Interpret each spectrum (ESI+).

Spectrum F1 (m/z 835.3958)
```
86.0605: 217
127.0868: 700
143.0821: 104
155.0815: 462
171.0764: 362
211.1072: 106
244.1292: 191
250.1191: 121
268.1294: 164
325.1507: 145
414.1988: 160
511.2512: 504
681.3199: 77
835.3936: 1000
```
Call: C36H55N10O13+; most likely C36H54N10O13 as [M+H]+. No structure assigned. Observed at 2.3 min.
Structure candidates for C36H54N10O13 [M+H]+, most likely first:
CC(NC(=O)C1CCCN1C(=O)CNC(=O)C1CC(O)CN1C(=O)C1CCCN1C(=O)CNC(=O)C1CC(O)CN1C(=O)C1CCCN1C(=O)CN)C(=O)NCC(=O)O (in silico): 0.18
not listed: 0.82

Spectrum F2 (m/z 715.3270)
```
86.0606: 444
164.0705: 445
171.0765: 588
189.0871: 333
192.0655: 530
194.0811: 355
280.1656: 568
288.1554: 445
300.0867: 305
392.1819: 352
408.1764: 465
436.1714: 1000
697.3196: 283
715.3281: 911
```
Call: By mass alone: 171.0765 C7H11N2O3+, 86.0606 C4H8NO+. Observed at 2.3 min.

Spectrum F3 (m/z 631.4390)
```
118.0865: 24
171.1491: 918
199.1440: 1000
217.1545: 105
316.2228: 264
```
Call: Tentatively CC(C)C(N)C(=O)NC(C(=O)NC(C(=O)O)C(C)C)C(C)C or a related isomer (C15H29N3O4, [2M+H]+). Another ion of the same compound would help confirm this. Observed at 2.3 min.

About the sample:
Sample origin: Alteromonas
Instrument: Q Exactive
Medium: iron-free medium
Genotype: wild type
Extract: PPL SPE, acidified to pH 2
Method: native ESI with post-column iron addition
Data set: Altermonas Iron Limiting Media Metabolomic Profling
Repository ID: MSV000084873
